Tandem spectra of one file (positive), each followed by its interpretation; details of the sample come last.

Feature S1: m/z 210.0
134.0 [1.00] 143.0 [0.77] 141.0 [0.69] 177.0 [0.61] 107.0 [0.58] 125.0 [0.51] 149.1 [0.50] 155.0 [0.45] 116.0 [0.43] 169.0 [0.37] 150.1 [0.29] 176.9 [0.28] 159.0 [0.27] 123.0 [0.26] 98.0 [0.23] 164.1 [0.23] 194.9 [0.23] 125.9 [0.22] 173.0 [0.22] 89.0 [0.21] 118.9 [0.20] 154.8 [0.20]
Reads as inorganic or metal-containing ion. Estimated probability 0.65. It comes off at 1.2 min.

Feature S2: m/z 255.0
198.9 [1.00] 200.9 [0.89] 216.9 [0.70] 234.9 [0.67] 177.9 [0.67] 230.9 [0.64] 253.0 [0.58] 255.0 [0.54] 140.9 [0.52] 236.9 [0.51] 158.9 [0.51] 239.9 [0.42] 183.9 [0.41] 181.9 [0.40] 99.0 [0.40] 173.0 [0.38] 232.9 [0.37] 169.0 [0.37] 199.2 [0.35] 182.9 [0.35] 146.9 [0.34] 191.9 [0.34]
Reads as inorganic or metal-containing ion. Estimated probability 0.65. It comes off at 1.3 min.

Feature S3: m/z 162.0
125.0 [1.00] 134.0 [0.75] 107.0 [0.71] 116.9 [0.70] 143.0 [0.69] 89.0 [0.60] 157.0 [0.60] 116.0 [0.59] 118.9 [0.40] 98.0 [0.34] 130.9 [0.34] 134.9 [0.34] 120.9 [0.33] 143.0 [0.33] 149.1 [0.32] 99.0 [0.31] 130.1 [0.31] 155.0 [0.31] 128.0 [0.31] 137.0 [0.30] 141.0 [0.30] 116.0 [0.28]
Reads as inorganic or metal-containing ion. Estimated probability 0.80. It comes off at 1.3 min.

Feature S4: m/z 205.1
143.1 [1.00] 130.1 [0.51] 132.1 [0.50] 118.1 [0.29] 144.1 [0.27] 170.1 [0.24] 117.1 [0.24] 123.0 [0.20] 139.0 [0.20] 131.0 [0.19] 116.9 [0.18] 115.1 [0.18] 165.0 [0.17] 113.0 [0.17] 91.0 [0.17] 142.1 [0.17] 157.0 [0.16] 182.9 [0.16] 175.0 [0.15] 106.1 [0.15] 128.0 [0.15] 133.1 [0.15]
The ion is C11H13N2O2+. It comes off at 1.3 min.

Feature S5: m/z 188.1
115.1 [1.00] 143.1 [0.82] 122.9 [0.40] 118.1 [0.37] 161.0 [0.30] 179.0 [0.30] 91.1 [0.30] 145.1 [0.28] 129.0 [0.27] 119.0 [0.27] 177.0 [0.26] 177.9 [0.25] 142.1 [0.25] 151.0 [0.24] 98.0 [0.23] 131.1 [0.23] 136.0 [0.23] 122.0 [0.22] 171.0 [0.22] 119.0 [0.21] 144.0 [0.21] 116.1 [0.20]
The ion is C11H10NO2+. A better scan would help confirm this. It comes off at 1.3 min.

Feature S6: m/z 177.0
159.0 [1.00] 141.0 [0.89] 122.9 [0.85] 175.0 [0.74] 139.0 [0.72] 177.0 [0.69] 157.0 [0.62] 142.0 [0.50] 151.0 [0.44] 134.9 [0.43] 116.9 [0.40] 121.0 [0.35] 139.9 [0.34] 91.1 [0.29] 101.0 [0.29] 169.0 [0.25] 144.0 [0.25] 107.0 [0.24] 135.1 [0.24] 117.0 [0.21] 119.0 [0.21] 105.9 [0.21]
Reads as inorganic or metal-containing ion. Estimated probability 0.80. It comes off at 1.4 min.

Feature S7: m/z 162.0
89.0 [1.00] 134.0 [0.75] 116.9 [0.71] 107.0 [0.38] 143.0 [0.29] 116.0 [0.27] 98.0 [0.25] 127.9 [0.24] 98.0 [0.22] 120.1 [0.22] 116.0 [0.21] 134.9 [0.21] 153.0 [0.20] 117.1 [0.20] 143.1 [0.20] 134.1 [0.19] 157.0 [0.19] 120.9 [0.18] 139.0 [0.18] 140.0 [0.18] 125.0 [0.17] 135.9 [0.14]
Reads as inorganic or metal-containing ion. Estimated probability 0.80. It comes off at 1.4 min.

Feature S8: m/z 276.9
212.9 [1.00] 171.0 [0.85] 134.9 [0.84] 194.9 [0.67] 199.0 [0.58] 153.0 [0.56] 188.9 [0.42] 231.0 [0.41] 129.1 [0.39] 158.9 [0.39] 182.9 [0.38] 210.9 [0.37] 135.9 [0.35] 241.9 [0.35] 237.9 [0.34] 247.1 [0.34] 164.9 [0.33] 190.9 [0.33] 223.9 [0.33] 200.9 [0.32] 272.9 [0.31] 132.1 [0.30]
Reads as inorganic or metal-containing ion. Estimated probability 0.65. It comes off at 1.4 min.

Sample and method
Sample origin: Homo sapiens
MS platform: maXis
Study design: Longitudinal sputum samples from a single cystic fibrosis patient over about four years, covering four pulmonary exacerbation events. The study asks whether lipids and other metabolites track exacerbation, treatment and stable states in this individual.
Extract: ethyl acetate then methanol
Material: sputum
Clinical group: cystic fibrosis
Method: maXis qTOF, positive mode
Dataset: 4y longitudinal
Keywords: cystic fibrosis, sputum
Accession: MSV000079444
